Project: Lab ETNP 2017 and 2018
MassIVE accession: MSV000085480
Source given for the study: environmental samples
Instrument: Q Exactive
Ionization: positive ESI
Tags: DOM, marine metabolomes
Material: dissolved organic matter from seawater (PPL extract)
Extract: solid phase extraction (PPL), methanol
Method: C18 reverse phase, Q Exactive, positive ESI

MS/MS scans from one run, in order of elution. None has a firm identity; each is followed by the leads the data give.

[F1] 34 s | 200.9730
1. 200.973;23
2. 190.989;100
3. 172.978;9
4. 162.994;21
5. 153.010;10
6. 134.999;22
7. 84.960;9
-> Reads as calcium adduct ion (CaC8H3NO3+).

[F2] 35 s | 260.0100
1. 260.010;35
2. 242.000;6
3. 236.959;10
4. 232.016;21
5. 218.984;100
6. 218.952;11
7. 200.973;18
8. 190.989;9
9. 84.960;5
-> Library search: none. No confident formula. Precursor loses CO to 232.016.

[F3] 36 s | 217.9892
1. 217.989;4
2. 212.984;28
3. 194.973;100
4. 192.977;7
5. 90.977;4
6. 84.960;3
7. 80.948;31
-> Likely inorganic or metal-containing ion.

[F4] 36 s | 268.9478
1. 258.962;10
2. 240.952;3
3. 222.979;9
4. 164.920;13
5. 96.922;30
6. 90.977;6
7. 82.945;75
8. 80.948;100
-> Likely inorganic or metal-containing ion.

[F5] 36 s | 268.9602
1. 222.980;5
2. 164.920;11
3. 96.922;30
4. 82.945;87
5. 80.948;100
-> Likely inorganic or metal-containing ion.

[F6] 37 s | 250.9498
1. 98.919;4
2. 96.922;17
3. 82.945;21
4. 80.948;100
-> Likely inorganic or metal-containing ion.

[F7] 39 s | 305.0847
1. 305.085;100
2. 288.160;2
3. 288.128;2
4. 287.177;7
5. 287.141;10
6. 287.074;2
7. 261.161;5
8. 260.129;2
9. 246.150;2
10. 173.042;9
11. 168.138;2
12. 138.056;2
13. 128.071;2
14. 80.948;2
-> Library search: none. No confident formula. Precursor loses H2O to 287.074, C5H8O4 to 173.042. Low-mass fragments fit 128.071 C6H10NO2+.

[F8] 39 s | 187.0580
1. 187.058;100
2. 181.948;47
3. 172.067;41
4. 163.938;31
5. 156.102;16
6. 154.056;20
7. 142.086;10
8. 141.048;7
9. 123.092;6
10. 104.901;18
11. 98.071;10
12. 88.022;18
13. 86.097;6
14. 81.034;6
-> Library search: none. No confident formula.

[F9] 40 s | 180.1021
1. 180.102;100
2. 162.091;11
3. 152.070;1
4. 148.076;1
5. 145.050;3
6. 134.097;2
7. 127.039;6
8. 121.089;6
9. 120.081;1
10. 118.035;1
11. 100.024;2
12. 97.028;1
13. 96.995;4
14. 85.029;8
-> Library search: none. No confident formula. Precursor loses H2O to 162.091, CH2O2 to 134.097. Low-mass fragments fit 152.070 C8H10NO2+, 134.097 C9H12N+, 120.081 C8H10N+, 97.028 C5H5O2+, 85.029 C4H5O2+.

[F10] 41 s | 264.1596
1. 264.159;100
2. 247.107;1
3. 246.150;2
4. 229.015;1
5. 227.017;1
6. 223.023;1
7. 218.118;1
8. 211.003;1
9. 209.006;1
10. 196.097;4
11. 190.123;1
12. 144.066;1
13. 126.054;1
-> Ion C15H22NO3+, likely [M+H]+ of C15H21NO3; structure open.

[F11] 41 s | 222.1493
1. 222.148;100 "C13H20NO2+ precursor"
2. 216.936;3
3. 216.902;4
4. 204.138;3 "C13H18NO+"
5. 204.102;3
6. 204.086;3
7. 186.077;4
8. 168.065;4
9. 163.075;3 "C10H11O2+"
10. 144.066;5
11. 138.055;13 "C7H8NO2+"
12. 126.055;7 "C6H8NO2+"
13. 97.028;3 "C5H5O2+"
14. 84.960;4
-> Best ion formula, uncertain: C13H20NO2+.

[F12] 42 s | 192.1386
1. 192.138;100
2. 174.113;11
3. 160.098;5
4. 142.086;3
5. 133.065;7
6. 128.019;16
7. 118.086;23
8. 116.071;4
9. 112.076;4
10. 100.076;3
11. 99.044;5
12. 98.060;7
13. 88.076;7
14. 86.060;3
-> Ion C12H18NO+, likely [M+H]+ of C12H17NO; structure open.

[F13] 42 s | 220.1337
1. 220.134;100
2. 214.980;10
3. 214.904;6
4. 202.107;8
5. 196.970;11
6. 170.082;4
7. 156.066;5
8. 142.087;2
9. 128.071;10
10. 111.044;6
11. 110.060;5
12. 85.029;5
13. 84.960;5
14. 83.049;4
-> Best ion formula, uncertain: C13H18NO2+. The call may need more than this one scan.

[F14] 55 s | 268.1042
1. 268.101;14 "C10H14N5O4+ precursor"
2. 136.062;100 "C5H6N5+ protonated adenine"
-> Likely Adenosine, Nc1ncnc2c1ncn2C1OC(CO)C(O)C1O (C10H13N5O4, [M+H]+).
Possible structures for C10H13N5O4 [M+H]+ (probability): Adenosine, Nc1ncnc2c1ncn2C1OC(CO)C(O)C1O (0.81); not listed (0.19)

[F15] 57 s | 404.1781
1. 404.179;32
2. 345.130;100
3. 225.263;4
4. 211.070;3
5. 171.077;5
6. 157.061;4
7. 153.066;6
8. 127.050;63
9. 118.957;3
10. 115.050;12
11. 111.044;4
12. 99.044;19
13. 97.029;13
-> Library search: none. No confident formula. Low-mass fragments fit 153.066 C7H9N2O2+, 127.050 C5H7N2O2+, 115.050 C4H7N2O2+, 99.044 C5H7O2+, 97.029 C5H5O2+.

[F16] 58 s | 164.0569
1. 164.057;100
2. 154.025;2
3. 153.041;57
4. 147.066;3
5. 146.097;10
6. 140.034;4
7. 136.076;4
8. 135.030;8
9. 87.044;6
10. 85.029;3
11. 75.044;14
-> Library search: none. No confident formula. Low-mass fragments fit 135.030 C5H3N4O+, 87.044 C4H7O2+, 85.029 C4H5O2+, 75.044 C3H7O2+.

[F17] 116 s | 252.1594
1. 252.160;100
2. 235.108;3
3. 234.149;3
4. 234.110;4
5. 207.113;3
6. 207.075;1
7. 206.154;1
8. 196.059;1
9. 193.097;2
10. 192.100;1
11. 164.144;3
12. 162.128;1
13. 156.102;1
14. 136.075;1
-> Best ion formula, uncertain: C14H22NO3+.

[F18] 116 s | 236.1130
1. 219.113;7
2. 218.117;21
3. 191.081;6
4. 190.122;7
5. 177.066;6
6. 159.065;100 "C7H11O4+"
7. 111.044;6 "C6H7O2+"
-> Likely triacetin, CC(=O)OCC(COC(C)=O)OC(C)=O (C9H14O6, [M+NH4]+).
Possible structures for C9H14O6 [M+NH4]+ (probability): triacetin, CC(=O)OCC(COC(C)=O)OC(C)=O (0.79); 1,1-diacetyloxypropan-2-yl acetate, CC(=O)OC(C)C(OC(C)=O)OC(C)=O (0.04); not listed (0.17)

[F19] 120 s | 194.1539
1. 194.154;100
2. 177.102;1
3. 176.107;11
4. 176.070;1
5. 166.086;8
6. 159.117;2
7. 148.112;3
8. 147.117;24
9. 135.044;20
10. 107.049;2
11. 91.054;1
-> Ion C12H20NO+, likely [M+H]+ of C12H19NO; structure open.

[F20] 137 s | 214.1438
1. 214.143;100 "C11H20NO3+ precursor"
2. 196.133;35 "C11H18NO2+"
3. 178.123;7 "C11H16NO+"
4. 158.027;30
5. 154.123;18 "C9H16NO+"
6. 142.086;8 "C7H12NO2+"
7. 141.000;54
8. 136.112;26 "C9H14N+"
9. 133.101;10 "C10H13+"
10. 119.086;18 "C9H11+"
11. 105.070;4 "C8H9+"
12. 95.049;10 "C6H7O+"
13. 93.070;4 "C7H9+"
14. 88.039;4 "C3H6NO2+"
-> Ion C11H20NO3+, likely [M+H]+ of C11H19NO3; structure open.

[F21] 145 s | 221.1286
1. 221.128;100 "C12H17N2O2+ precursor"
2. 204.102;2 "C12H14NO2+"
3. 204.066;1
4. 203.118;13 "C12H15N2O+"
5. 203.081;1
6. 193.133;2 "C11H17N2O+"
7. 193.097;2 "C10H13N2O2+"
8. 177.102;1 "C10H13N2O+"
9. 176.107;3 "C11H14NO+"
10. 175.124;2 "C11H15N2+"
11. 175.086;1 "C10H11N2O+"
12. 164.094;2 "C9H12N2O+•"
13. 163.086;2 "C9H11N2O+"
14. 90.977;1
-> Ion formula C12H17N2O2+; adduct and structure open. This scan alone may not settle the call.

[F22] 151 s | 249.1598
1. 249.160;45 "C14H21N2O2+ precursor"
2. 231.149;100 "C14H19N2O+"
3. 231.114;31
4. 214.122;9 "C14H16NO+"
5. 205.133;3
6. 203.118;13 "C12H15N2O+"
7. 202.122;4
8. 189.103;6 "C11H13N2O+"
9. 188.143;3
10. 188.094;4
11. 176.107;3
12. 127.075;5 "C7H11O2+"
-> Ion C14H21N2O2+, likely [M+H]+ of C14H20N2O2; structure open.

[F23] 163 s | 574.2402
1. 494.284;49 "C21H36N9O5+"
2. 463.301;3
3. 463.241;60 "C20H31N8O5+"
4. 437.262;76 "C19H33N8O4+"
5. 420.235;100
6. 419.249;11
7. 395.241;4
8. 284.172;35 "C12H22N5O3+"
9. 154.098;13 "C7H12N3O+"
10. 124.087;9 "C6H10N3+"
-> Best ion formula, uncertain: C21H36N9O8S+.

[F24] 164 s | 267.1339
1. 267.134;100 "C13H19N2O4+ precursor"
2. 250.107;19 "C13H16NO4+"
3. 249.161;8
4. 249.125;21
5. 239.140;4 "C12H19N2O3+"
6. 232.097;4 "C13H14NO3+"
7. 222.112;12 "C12H16NO3+"
8. 221.129;5 "C12H17N2O2+"
9. 207.114;3
10. 204.102;7 "C12H14NO2+"
11. 194.118;6 "C11H16NO2+"
12. 154.086;4 "C8H12NO2+"
13. 124.076;7 "C7H10NO+"
14. 110.060;4 "C6H8NO+"
-> Ion formula C13H19N2O4+; adduct and structure open.

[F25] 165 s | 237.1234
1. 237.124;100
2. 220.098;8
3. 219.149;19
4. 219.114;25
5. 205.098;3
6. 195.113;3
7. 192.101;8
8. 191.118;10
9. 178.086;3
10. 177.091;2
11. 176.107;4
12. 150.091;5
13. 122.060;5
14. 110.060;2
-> Ion formula C12H17N2O3+; adduct and structure open.

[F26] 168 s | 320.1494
1. 320.150;100 "C17H22NO5+ precursor"
2. 303.133;5
3. 302.146;6
4. 302.113;4
5. 276.160;8 "C16H22NO3+"
6. 275.140;3
7. 258.148;17 "C16H20NO2+"
8. 246.149;7 "C15H20NO2+"
9. 240.138;3 "C16H18NO+"
10. 230.154;45 "C15H20NO+"
11. 230.117;3 "C14H16NO2+"
12. 202.158;3 "C14H20N+"
13. 202.122;5 "C13H16NO+"
14. 190.123;3 "C12H16NO+"
-> Ion C17H22NO5+, likely [M+H]+ of C17H21NO5; structure open.

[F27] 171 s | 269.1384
1. 269.135;43 "C14H21O5+ precursor"
2. 252.124;29
3. 251.129;71
4. 234.112;29
5. 233.116;51
6. 215.107;38 "C14H15O2+"
7. 205.123;29 "C13H17O2+"
8. 165.091;46 "C10H13O2+"
9. 125.060;52 "C7H9O2+"
10. 123.080;38 "C8H11O+"
11. 109.065;33 "C7H9O+"
12. 107.049;34 "C7H7O+"
13. 97.065;100 "C6H9O+"
14. 95.049;34 "C6H7O+"
-> Ion C14H21O5+, likely [M+H]+ of C14H20O5; structure open.

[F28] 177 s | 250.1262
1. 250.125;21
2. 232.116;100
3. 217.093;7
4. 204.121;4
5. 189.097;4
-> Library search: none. Candidate ion formulas, none certain: C14H20NOS+ (59% of fragment height). The first would be C14H19NOS as [M+H]+. Precursor loses H2O to 232.116.

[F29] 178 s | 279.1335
1. 279.134;100 "C14H19N2O4+ precursor"
2. 262.107;10 "C14H16NO4+"
3. 261.160;8
4. 261.124;22 "C14H17N2O3+"
5. 247.145;4
6. 243.113;6 "C14H15N2O2+"
7. 234.113;4 "C13H16NO3+"
8. 233.129;6 "C13H17N2O2+"
9. 219.114;9 "C12H15N2O2+"
10. 190.123;4 "C12H16NO+"
11. 188.107;4 "C12H14NO+"
12. 149.023;5 "C8H5O3+"
13. 124.076;6 "C7H10NO+"
14. 95.049;7 "C6H7O+"
-> Best ion formula, uncertain: C14H19N2O4+.
